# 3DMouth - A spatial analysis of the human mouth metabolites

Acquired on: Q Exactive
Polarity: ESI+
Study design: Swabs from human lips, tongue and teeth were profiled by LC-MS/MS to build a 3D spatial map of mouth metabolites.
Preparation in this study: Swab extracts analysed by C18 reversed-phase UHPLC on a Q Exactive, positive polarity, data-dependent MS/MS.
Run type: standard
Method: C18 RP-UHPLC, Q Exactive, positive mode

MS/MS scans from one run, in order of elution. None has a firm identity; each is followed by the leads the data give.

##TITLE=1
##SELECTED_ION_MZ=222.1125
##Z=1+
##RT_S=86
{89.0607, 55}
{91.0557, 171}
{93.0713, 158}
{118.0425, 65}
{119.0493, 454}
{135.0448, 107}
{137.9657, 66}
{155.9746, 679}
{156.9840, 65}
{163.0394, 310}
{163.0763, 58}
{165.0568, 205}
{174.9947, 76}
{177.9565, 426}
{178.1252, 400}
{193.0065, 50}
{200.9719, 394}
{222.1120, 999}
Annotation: Composition C12H16NO3+; not identified further. Estimated probability 0.96.
Peak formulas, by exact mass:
- 222.1120 = precursor
- 178.1252 = C11H16NO+ (CO2 lost)
- 165.0568 = C9H9O3+ (C3H7N lost)
- 163.0763 = C10H11O2+ (C2H5NO lost)
- 163.0394 = C9H7O3+ (C3H9N lost)
- 135.0448 = C8H7O2+ (C4H9NO lost)
- 119.0493 = C8H7O+
- 93.0713 = C7H9+
- 91.0557 = C7H7+

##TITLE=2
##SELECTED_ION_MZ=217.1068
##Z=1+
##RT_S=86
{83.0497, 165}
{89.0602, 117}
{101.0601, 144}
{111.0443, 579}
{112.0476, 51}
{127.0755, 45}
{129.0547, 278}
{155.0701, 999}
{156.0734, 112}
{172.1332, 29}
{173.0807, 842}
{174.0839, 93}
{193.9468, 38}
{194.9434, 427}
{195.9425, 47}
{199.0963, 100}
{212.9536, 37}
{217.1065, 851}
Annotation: Best ion formula, uncertain: C10H17O5+. Estimated probability 0.86.
Peak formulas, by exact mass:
- 217.1065 = precursor
- 199.0963 = C10H15O4+ (H2O lost)
- 173.0807 = C8H13O4+ (C2H4O lost)
- 155.0701 = C8H11O3+ (C2H6O2 lost)
- 129.0547 = C6H9O3+ (C4H8O2 lost)
- 127.0755 = C7H11O2+ (C3H6O3 lost)
- 111.0443 = C6H7O2+
- 101.0601 = C5H9O2+
- 89.0602 = C4H9O2+
- 83.0497 = C5H7O+

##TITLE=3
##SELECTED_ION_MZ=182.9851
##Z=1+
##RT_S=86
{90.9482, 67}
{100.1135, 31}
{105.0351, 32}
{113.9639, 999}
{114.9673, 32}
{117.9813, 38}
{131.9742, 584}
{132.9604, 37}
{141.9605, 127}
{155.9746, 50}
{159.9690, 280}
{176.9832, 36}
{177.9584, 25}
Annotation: Likely inorganic or metal-containing ion. Estimated probability 0.80.

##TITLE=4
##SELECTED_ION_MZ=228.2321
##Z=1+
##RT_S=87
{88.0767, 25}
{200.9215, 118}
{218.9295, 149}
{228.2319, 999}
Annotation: Likely inorganic or metal-containing ion. This scan alone may not settle the call. Estimated probability 0.78.

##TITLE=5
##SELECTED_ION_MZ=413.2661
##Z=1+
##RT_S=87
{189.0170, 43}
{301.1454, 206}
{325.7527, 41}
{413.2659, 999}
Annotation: Likely formula C24H38O4 ([M+Na]+, ion C24H38NaO4+). Likely class: Benzene and substituted derivatives. Estimated probability 0.78.
Ranked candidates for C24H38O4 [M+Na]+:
- Dioctyl Phthalate, CCCCCCCCOC(=O)c1ccccc1C(=O)OCCCCCCCC: 30%
- Diisooctyl phthalate, CC(C)CCCCCOC(=O)c1ccccc1C(=O)OCCCCCC(C)C: 13%
- CCCCCCC(C)OC(=O)c1ccccc1C(=O)OC(C)CCCCCC: 4%
- something else: 53%
Peak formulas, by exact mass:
- 413.2659 = precursor
- 301.1454 = C16H22NaO4+

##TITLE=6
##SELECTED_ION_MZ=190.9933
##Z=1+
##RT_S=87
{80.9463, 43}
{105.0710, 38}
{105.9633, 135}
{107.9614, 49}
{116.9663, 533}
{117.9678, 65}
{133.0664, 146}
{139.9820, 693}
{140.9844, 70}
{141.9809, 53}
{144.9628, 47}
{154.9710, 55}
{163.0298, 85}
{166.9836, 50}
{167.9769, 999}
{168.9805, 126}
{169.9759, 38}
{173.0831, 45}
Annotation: Likely inorganic or metal-containing ion. Estimated probability 0.80.

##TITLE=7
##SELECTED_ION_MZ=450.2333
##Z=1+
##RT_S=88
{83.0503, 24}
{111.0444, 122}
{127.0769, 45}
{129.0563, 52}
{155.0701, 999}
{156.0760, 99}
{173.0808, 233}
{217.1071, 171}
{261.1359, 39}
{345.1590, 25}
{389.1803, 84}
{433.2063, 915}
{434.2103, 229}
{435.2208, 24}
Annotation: [M+NH4]+ of C20H32O10, probably 1,4,7,14,17,20-hexaoxacyclohexacosane-8,13,21,26-tetrone, O=C1CCCCC(=O)OCCOCCOC(=O)CCCCC(=O)OCCOCCO1. Likely class: Carboxylic acids and derivatives. Estimated probability 0.74.
Ranked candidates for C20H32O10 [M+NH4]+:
- 1,4,7,14,17,20-hexaoxacyclohexacosane-8,13,21,26-tetrone, O=C1CCCCC(=O)OCCOCCOC(=O)CCCCC(=O)OCCOCCO1: 74%
- something else: 26%
Peak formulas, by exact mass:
- 433.2063 = C20H33O10+ (NH3 lost)
- 389.1803 = C18H29O9+ (C2H7NO lost)
- 217.1071 = C10H17O5+
- 173.0808 = C8H13O4+
- 155.0701 = C8H11O3+
- 129.0563 = C6H9O3+
- 127.0769 = C7H11O2+
- 111.0444 = C6H7O2+

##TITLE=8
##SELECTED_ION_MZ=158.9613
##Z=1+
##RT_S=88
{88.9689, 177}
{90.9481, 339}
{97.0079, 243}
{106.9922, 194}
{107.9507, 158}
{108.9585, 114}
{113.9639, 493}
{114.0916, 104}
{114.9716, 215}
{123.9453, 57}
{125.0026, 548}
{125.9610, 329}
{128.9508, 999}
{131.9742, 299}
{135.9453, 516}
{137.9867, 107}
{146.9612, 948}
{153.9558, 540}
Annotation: Likely inorganic or metal-containing ion. Estimated probability 0.80.
